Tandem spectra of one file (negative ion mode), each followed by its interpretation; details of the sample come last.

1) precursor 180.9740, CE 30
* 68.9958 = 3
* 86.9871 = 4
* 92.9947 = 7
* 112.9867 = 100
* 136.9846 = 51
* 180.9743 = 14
Reads as inorganic or metal-containing ion. Estimated probability 0.80. Elutes at 1559 s.

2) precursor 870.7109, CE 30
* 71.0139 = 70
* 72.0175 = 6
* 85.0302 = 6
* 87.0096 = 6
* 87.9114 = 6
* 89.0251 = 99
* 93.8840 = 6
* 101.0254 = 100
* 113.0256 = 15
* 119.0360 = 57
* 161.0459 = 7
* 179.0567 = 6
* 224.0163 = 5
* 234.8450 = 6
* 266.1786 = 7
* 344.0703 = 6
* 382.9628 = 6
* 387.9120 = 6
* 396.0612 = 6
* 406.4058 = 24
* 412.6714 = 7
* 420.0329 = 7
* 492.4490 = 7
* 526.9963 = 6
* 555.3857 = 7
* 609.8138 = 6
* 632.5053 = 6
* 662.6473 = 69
Small ions: 89.0251 C3H5O3-, 85.0302 C4H5O2-, 71.0139 C3H3O2-. Commonly read as 89.0251 (lactate), though other structures fit. Formula: undetermined. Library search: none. Elutes at 1566 s.

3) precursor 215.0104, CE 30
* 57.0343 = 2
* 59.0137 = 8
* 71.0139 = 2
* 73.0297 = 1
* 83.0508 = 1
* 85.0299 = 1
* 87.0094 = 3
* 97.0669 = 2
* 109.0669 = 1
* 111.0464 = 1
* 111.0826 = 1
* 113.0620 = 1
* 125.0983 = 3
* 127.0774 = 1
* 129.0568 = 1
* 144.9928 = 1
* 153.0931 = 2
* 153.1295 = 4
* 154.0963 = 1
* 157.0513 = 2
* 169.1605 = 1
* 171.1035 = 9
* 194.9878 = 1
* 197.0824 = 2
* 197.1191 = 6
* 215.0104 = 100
Small ions: 87.0094 C3H3O3-, 85.0299 C4H5O2-, 83.0508 C5H7O-, 73.0297 C3H5O2-, 71.0139 C3H3O2-, 59.0137 C2H3O2-, 57.0343 C3H5O-. Formula: undetermined. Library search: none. The spectrum may be mixed. Elutes at 1581 s.

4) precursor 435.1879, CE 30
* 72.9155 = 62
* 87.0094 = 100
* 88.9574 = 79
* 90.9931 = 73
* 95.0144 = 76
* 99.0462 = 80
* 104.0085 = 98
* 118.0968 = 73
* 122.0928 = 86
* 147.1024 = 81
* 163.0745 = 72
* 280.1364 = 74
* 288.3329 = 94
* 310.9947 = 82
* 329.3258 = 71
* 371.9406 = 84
Best ion formula, uncertain: C19H31O11-. This ion alone may not settle the call. Much of the strong signal is not assigned to this ion. Elutes at 1560 s.

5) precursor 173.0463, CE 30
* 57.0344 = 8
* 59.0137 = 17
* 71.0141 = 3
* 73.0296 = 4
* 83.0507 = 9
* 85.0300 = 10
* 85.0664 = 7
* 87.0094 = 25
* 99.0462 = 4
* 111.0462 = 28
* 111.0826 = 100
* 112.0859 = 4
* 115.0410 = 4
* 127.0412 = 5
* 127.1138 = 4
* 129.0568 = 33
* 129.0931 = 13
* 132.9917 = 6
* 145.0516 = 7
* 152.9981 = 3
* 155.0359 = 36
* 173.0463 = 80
The ion is C7H9O5-. The spectrum may be mixed. Elutes at 1600 s.

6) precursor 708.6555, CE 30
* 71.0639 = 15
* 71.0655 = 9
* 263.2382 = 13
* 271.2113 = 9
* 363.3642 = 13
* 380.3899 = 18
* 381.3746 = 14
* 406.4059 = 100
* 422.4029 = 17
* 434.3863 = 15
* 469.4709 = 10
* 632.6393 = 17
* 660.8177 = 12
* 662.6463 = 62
A weak lead: Cer 43:1;O2, C43H85NO3, [M+HCOO]-. Estimated probability 0.61. Elutes at 1600 s.
Assigned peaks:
- 263.2382 C18H31O-
- 363.3642 C25H47O-
- 380.3899 C25H50NO-
- 381.3746 C25H49O2-
- 406.4059 C27H52NO-
- 434.3863 C24H52NO5-
- 662.6463 C43H84NO3- (loss of CH2O2)

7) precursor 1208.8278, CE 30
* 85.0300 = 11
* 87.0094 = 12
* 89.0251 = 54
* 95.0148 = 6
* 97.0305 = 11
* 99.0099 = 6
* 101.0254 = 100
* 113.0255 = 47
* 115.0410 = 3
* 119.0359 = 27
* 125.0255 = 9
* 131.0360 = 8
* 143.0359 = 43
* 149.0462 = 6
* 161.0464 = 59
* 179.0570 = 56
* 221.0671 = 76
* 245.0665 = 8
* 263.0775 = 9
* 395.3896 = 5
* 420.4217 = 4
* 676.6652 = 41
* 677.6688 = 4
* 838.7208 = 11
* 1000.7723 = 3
[M+HCOO]- of C62H117NO18; a weak lead is CCCCCCCCCCCCCC=CC(O)C(COC1OC(COC2OC(CO)C(OC3OC(CO)C(O)C(O)C3O)C(O)C2O)C(O)C(O)C1O)NC(=O)CCCCCCCCCCCCCCCCCCCCCCCCC or something close to it. Likely class: Sphingolipids. Estimated probability 0.52. Elutes at 1581 s.
Assigned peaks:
- 85.0300 C4H5O2-
- 87.0094 C3H3O3-
- 89.0251 C3H5O3-
- 95.0148 C5H3O2-
- 97.0305 C5H5O2-
- 101.0254 C4H5O3-
- 119.0359 C4H7O4-
- 125.0255 C6H5O3-
- 131.0360 C5H7O4-
- 143.0359 C6H7O4-
- 149.0462 C5H9O5-
- 161.0464 C6H9O5-
- 179.0570 C6H11O6-
- 221.0671 C8H13O7-
- 245.0665 C10H13O7-
- 263.0775 C10H15O8-
- 395.3896 C26H51O2-
- 420.4217 C28H54NO-
Ranked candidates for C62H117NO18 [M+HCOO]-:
- CCCCCCCCCCCCCC=CC(O)C(COC1OC(COC2OC(CO)C(OC3OC(CO)C(O)C(O)C3O)C(O)C2O)C(O)C(O)C1O)NC(=O)CCCCCCCCCCCCCCCCCCCCCCCCC 0.08
- Gb3Cer d18:0/26:1, CCCCCCCCC=CCCCCCCCCCCCCCCCC(=O)NC(COC1OC(CO)C(OC2OC(CO)C(OC3OC(CO)C(O)C(O)C3O)C(O)C2O)C(O)C1O)C(O)CCCCCCCCCCCCCCC 0.06
- iGb3Cer d18:1/26:0, CCCCCCCCCCCCCC=CC(O)C(COC1OC(CO)C(OC2OC(CO)C(O)C(OC3OC(CO)C(O)C(O)C3O)C2O)C(O)C1O)NC(=O)CCCCCCCCCCCCCCCCCCCCCCCCC 0.05
- none of these 0.81

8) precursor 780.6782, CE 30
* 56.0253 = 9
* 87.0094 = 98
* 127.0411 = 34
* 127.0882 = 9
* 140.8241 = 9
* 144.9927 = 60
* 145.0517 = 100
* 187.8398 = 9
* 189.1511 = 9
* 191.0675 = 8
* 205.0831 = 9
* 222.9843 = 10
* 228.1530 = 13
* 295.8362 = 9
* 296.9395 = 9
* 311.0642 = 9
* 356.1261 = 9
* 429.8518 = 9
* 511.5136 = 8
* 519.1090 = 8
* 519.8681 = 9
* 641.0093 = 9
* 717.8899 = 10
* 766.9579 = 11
Small ions: 127.0882 C6H11N2O-, 87.0094 C3H3O3-. Formula: undetermined. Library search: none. Elutes at 1563 s.

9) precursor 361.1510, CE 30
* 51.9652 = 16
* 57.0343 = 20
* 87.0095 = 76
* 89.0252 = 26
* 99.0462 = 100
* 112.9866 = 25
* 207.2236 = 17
Small ions: 89.0252 C3H5O3-, 87.0095 C3H3O3-, 57.0343 C3H5O-. Commonly read as 89.0252 (lactate), though other structures fit. Formula: undetermined. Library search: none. Elutes at 1565 s.

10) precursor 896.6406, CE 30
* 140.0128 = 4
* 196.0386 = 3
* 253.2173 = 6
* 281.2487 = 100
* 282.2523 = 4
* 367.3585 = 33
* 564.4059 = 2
A weak lead: PE 42:1, C47H92NO8P, [M-H+HCOONa]-. This ion alone may not settle the call. Estimated probability 0.58. Elutes at 1594 s.
Assigned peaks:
- 253.2173 C16H29O2-
- 281.2487 C18H33O2-
- 367.3585 C24H47O2-

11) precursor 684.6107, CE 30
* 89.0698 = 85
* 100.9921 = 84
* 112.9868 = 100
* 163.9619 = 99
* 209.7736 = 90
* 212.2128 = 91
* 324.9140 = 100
Best ion formula, uncertain: C42H83ClNO3-. This ion alone may not settle the call. Much of the strong signal is not assigned to this ion. Elutes at 1590 s.

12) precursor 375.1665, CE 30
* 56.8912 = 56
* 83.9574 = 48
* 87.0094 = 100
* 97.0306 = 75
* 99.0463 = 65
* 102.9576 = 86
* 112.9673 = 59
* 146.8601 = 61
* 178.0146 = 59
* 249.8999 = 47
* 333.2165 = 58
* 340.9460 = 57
Best ion formula, uncertain: C17H27O9-. A better scan would help confirm this. Much of the strong signal is not assigned to this ion. Elutes at 1562 s.

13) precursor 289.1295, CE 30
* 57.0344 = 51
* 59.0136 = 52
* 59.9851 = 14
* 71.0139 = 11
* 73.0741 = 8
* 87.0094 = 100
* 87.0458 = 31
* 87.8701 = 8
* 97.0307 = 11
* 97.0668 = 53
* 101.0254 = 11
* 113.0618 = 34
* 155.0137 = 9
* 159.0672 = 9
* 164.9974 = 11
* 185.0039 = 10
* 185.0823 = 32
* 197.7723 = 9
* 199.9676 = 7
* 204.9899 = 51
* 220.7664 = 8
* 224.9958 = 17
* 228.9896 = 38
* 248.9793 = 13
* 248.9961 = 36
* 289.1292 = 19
Best ion formula, uncertain: C13H21O7-. A better scan would help confirm this. Estimated probability 0.71. Elutes at 1559 s.
Assigned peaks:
- 57.0344 C3H5O-
- 59.0136 C2H3O2-
- 71.0139 C3H3O2-
- 87.0094 C3H3O3-
- 87.0458 C4H7O2-
- 97.0668 C6H9O- (loss of C7H12O6)
- 101.0254 C4H5O3- (loss of C9H16O4)
- 113.0618 C6H9O2- (loss of C7H12O5)
- 159.0672 C7H11O4- (loss of C6H10O3)
- 185.0823 C9H13O4- (loss of C4H8O3)
- 289.1292 precursor

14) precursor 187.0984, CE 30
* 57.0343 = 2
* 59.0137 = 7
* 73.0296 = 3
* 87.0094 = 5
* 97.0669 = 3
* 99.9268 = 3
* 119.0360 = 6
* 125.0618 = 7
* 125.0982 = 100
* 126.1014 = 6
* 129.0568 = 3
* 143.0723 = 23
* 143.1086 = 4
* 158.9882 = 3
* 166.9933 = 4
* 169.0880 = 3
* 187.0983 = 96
Best ion formula, uncertain: C9H15O4-. This spectrum alone may not be enough to confirm it. Estimated probability 0.60. Elutes at 1569 s.
Assigned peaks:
- 59.0137 C2H3O2- (loss of C7H12O2)
- 87.0094 C3H3O3- (loss of C6H12O)
- 119.0360 C4H7O4- (loss of C5H8)
- 125.0618 C7H9O2- (loss of C2H6O2)
- 125.0982 C8H13O- (loss of CH2O3)
- 143.0723 C7H11O3- (loss of C2H4O)
- 187.0983 precursor

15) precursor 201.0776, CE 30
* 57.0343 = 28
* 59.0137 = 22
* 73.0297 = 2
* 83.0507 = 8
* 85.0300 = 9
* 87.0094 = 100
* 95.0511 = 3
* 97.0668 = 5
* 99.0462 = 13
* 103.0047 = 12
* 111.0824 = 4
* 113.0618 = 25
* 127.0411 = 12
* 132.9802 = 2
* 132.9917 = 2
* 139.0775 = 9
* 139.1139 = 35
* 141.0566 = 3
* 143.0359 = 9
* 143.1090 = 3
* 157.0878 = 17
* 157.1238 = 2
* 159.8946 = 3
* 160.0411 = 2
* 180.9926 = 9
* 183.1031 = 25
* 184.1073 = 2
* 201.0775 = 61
Best ion formula, uncertain: C9H13O5-. Estimated probability 0.85. Elutes at 1562 s.
Assigned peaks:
- 57.0343 C3H5O- (loss of C6H8O4)
- 59.0137 C2H3O2- (loss of C7H10O3)
- 83.0507 C5H7O- (loss of C4H6O4)
- 85.0300 C4H5O2- (loss of C5H8O3)
- 87.0094 C3H3O3- (loss of C6H10O2)
- 97.0668 C6H9O- (loss of C3H4O4)
- 103.0047 C3H3O4- (loss of C6H10O)
- 111.0824 C7H11O- (loss of C2H2O4)
- 113.0618 C6H9O2- (loss of C3H4O3)
- 127.0411 C6H7O3- (loss of C3H6O2)
- 139.0775 C8H11O2- (loss of CH2O3)
- 143.0359 C6H7O4- (loss of C3H6O)
- 157.0878 C8H13O3- (loss of CO2)
- 201.0775 precursor

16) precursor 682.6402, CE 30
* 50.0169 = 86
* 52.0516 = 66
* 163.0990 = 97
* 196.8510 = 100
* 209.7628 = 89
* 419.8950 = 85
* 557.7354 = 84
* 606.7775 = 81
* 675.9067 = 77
Reads as inorganic or metal-containing ion. Estimated probability 0.65. Elutes at 1570 s.

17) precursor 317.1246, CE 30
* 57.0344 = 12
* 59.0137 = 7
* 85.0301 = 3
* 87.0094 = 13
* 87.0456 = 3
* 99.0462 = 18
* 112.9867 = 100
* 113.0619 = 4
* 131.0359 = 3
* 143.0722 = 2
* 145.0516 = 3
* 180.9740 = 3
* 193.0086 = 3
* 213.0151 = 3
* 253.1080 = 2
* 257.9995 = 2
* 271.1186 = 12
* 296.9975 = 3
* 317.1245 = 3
Best ion formula, uncertain: C14H21O8-. This spectrum alone may not be enough to confirm it. Elutes at 1581 s.

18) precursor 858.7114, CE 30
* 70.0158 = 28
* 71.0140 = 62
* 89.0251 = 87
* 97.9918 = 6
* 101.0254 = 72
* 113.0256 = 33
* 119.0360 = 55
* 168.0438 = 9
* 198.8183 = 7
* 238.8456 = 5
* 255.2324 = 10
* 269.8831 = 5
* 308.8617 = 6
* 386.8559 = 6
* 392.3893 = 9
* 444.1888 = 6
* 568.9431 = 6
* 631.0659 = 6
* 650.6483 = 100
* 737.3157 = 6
Small ions: 89.0251 C3H5O3-, 71.0140 C3H3O2-. Commonly read as 89.0251 (lactate), though other structures fit. Formula: undetermined. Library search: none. Elutes at 1572 s.

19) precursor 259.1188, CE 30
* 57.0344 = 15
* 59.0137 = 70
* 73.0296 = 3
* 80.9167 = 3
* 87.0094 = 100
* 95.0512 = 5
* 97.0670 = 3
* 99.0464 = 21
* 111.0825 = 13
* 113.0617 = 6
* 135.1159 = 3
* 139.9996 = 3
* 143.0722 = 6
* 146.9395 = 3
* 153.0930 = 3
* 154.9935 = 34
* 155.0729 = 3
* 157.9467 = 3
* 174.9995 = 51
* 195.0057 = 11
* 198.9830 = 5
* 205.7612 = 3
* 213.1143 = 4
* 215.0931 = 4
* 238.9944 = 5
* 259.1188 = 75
Best ion formula, uncertain: C12H19O6-. Estimated probability 0.82. Elutes at 1572 s.
Assigned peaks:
- 57.0344 C3H5O-
- 59.0137 C2H3O2-
- 87.0094 C3H3O3- (loss of C9H16O3)
- 95.0512 C6H7O- (loss of C6H12O5)
- 111.0825 C7H11O- (loss of C5H8O5)
- 113.0617 C6H9O2- (loss of C6H10O4)
- 143.0722 C7H11O3- (loss of C5H8O3)
- 213.1143 C11H17O4- (loss of CH2O2)
- 259.1188 precursor

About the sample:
Sample origin: Homo sapiens
Instrument: Thermo Q Exactive Orbitrap
Study design: Untargeted lipidomics of MiaPaCa-2 pancreatic cancer cells compared between control and cystine limitation stress adapted (CLSA) cells. The study asks how chronic cystine limitation reprograms lipid metabolism.
Strain: MiaPaCa-2
Material: pancreatic cancer cells
Extract: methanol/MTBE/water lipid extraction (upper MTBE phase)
Sample: chromatography: Reversed phase; Cadenza CD-C18 HPLC column (3.0 μm) 2.0 mm i.d. x 150 mm length (Imtakt, CD025)
Dataset: The effects of cystine limitation stress adaptation (CLSA) to lipidomics changes in pancreatic cancer cells
